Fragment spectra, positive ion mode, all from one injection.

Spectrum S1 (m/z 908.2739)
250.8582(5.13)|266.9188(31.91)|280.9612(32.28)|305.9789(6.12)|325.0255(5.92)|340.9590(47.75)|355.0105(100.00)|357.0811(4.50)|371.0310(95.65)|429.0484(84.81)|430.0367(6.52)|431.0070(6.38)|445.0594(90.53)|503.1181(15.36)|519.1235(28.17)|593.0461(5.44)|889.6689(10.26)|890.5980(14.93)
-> Reads as siloxane background ion. This scan alone may not settle the call. tR 60.0 min.

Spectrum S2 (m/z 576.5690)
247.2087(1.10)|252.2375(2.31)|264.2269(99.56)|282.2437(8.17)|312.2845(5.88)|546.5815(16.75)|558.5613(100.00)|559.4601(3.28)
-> Tentatively the lipid Cer 38:1;O2 (C38H75NO3, [M+H-H2O]+). Much of the strong signal is not assigned to this ion. tR 60.6 min.

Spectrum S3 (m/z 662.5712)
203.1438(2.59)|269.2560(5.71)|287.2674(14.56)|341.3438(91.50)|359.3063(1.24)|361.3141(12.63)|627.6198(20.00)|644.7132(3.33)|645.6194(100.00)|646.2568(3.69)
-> Ion formula C41H76NO5+; adduct and structure open. This scan alone may not settle the call. Much of the strong signal is not assigned to this ion. tR 60.7 min.

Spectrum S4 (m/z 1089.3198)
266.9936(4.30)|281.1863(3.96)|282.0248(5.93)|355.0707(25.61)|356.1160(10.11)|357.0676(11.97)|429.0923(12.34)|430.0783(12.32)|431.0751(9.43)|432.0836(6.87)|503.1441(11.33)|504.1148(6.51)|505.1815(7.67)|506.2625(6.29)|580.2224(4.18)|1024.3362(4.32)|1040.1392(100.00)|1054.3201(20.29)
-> Ion formula probably C54H57O24+. Much of the strong signal is not assigned to this ion. tR 61.4 min.

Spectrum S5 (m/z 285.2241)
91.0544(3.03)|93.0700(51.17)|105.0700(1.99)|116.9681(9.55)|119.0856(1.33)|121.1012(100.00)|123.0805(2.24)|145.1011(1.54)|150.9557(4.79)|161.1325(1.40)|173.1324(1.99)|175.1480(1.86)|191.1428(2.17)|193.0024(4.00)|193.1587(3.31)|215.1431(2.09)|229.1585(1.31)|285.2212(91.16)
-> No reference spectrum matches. Candidate ion formulas, none certain: C17H33OS+ (score 0.45, explains 63%). tR 63.2 min.

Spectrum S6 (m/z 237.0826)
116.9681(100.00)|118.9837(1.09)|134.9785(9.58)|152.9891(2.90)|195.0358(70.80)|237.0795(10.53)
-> Probably not a sample metabolite as such: calcium adduct ion, CaC8H21O3S+. tR 64.5 min.

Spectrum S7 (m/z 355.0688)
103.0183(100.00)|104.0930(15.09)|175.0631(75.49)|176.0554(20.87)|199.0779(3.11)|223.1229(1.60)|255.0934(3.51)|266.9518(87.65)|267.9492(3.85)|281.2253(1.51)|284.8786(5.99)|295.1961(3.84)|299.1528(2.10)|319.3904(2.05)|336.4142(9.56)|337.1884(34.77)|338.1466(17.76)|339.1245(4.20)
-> Reads as siloxane background ion. This scan alone may not settle the call. tR 65.3 min.

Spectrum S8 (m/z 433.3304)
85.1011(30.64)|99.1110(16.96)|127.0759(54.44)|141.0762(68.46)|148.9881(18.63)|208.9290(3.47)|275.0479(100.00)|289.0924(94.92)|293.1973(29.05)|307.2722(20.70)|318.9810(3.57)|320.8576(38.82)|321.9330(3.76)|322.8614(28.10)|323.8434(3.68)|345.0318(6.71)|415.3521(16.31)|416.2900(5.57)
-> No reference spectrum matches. No formula scored well. Small ions: 127.0759 C7H11O2+, 85.1011 C6H13+. tR 65.5 min.

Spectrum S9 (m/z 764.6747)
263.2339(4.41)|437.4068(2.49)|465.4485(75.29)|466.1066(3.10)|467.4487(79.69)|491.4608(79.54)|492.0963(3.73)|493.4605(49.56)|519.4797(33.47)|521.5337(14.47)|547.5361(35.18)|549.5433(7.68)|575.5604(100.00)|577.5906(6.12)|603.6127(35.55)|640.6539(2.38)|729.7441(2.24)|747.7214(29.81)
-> Ion formula probably C47H90NO6+. tR 67.1 min.

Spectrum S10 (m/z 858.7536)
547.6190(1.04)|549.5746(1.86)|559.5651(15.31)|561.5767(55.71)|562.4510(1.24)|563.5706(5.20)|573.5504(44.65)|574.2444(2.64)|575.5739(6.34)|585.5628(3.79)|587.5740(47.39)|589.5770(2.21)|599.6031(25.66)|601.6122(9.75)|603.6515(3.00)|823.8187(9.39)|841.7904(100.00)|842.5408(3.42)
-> Ion formula probably C54H100NO6+. tR 69.0 min.

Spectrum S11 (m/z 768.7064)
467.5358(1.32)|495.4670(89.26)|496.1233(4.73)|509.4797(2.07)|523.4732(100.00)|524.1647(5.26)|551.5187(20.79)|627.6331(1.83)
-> Ion formula probably C47H94NO6+. tR 69.0 min.

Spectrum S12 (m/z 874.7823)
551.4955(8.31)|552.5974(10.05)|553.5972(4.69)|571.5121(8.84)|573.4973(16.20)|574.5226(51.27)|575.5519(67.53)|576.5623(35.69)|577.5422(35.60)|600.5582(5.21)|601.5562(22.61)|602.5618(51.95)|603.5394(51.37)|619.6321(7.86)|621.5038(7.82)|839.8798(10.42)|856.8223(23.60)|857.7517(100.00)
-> Ion formula probably C55H104NO6+. tR 69.2 min.

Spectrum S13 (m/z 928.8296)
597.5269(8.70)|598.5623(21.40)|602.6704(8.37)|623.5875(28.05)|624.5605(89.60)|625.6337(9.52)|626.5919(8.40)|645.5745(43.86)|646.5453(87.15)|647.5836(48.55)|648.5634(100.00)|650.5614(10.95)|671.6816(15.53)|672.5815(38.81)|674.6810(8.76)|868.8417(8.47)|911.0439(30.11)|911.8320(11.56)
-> Ion formula probably C59H110NO6+. tR 69.4 min.

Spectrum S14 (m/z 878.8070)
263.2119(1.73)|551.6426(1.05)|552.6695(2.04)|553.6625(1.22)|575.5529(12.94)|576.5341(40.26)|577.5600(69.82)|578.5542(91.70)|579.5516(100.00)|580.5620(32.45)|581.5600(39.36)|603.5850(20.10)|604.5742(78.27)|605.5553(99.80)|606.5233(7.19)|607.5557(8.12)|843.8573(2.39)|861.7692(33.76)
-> Ion formula probably C55H106NO6+. The selected precursor is its M+2 isotope peak. tR 71.3 min.

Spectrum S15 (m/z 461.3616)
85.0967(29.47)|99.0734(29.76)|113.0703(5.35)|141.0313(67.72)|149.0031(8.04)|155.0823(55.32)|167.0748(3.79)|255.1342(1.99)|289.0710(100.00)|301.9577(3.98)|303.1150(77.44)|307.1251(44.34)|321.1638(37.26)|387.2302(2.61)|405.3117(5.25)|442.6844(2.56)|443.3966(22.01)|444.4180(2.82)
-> Ion formula probably C29H49O4+. The call may need more than this one scan. Much of the strong signal is not assigned to this ion. tR 73.4 min.

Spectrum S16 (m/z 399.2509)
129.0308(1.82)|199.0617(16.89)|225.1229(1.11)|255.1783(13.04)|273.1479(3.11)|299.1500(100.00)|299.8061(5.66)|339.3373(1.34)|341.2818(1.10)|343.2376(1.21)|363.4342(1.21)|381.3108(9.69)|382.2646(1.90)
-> Ion formula C18H40O7P+; adduct and structure open. This scan alone may not settle the call. Much of the strong signal is not assigned to this ion. tR 75.0 min.

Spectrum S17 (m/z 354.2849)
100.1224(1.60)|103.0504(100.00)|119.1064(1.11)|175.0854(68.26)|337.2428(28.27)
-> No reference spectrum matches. Candidate ion formulas, none certain: C18H36N5O2+ (score 0.09, explains 75%). Small ions: 103.0504 C3H7N2O2+. tR 75.9 min.

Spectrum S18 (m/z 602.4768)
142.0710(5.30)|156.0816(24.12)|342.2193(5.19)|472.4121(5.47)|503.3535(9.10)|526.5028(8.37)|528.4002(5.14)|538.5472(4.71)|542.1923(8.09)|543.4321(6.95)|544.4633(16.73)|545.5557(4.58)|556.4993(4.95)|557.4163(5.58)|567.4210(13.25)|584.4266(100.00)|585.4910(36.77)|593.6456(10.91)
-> Ion formula probably C37H64NO5+. This scan alone may not settle the call. tR 78.1 min.

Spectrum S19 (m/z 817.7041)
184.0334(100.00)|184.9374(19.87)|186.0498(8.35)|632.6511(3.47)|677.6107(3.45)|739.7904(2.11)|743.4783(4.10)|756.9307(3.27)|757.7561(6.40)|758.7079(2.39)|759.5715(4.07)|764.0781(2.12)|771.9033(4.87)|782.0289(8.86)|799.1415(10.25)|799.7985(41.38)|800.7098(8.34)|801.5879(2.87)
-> Ion formula probably C47H96N2O6P+. The selected precursor is its M+2 isotope peak. tR 78.3 min.

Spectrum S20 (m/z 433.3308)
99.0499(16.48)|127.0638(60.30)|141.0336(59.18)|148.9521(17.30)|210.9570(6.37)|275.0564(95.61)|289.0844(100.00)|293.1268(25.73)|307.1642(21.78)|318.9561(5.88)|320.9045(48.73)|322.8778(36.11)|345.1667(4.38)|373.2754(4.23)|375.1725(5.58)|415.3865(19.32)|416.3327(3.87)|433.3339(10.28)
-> Ion formula probably C27H45O4+. Another ion of the same compound would help confirm this. Much of the strong signal is not assigned to this ion. tR 78.7 min.

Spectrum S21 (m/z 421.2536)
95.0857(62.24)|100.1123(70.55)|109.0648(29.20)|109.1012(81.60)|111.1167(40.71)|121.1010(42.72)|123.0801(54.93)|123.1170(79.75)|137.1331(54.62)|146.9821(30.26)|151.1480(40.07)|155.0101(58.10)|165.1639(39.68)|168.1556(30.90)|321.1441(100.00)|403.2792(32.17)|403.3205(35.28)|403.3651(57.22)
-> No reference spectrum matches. No formula scored well. Small ions: 165.1639 C12H21+, 151.1480 C11H19+, 137.1331 C10H17+, 123.1170 C9H15+, 121.1010 C9H13+, 111.1167 C8H15+, 109.1012 C8H13+, 109.0648 C7H9O+, 100.1123 C6H14N+, 95.0857 C7H11+. tR 78.9 min.

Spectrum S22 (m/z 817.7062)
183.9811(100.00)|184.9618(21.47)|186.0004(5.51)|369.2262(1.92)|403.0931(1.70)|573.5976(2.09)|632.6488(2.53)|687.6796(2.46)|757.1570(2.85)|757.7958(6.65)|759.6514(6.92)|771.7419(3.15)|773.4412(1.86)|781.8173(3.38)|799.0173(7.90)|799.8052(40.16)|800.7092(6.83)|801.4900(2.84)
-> Ion formula probably C47H96N2O6P+. The selected precursor is its M+2 isotope peak. tR 79.3 min.

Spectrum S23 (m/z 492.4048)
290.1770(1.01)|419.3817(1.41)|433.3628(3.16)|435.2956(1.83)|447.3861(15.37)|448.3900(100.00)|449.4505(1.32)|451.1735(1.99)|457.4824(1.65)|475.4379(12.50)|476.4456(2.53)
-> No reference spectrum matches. Candidate ion formulas, none certain: C30H54NO4+ (score 0.23, explains 35%). tR 79.6 min.

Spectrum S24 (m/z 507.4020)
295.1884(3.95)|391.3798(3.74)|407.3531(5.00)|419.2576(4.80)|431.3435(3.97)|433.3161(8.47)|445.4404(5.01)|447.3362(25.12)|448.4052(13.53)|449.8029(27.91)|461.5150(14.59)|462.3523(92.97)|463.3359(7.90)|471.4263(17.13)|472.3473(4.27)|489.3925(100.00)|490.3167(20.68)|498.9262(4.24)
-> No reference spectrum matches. No formula scored well. Neutral losses: H2O to 489.3925, HCl to 471.4263. tR 80.1 min.

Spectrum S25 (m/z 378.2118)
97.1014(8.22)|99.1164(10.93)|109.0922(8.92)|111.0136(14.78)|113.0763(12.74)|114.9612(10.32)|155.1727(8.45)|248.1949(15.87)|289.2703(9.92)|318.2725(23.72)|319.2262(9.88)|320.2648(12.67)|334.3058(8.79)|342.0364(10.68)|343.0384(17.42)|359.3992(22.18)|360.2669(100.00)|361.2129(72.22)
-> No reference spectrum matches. No formula scored well. Small ions: 99.1164 C7H15+, 97.1014 C7H13+. tR 83.1 min.

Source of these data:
Source: Mus musculus
MS platform: LTQ Orbitrap Velos Pro
Treatment: mock inoculation (PBS)
Time: 7 days
Method: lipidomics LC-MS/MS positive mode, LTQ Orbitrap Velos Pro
Material: lung
Data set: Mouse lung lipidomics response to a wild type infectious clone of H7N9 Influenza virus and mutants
